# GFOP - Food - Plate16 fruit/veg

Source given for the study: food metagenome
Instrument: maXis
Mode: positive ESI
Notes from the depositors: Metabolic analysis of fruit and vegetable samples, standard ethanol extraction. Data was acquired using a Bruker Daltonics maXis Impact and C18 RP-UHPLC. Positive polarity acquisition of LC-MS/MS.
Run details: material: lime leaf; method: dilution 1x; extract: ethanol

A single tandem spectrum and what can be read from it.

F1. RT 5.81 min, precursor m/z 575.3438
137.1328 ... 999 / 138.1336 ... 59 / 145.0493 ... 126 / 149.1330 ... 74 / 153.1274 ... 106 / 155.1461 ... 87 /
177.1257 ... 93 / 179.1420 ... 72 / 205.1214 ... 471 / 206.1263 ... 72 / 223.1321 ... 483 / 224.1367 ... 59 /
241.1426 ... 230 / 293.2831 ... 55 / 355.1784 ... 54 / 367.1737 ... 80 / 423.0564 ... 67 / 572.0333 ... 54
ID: Low-mass fragments fit 153.1274 C10H17O+, 149.1330 C11H17+, 137.1328 C10H17+.
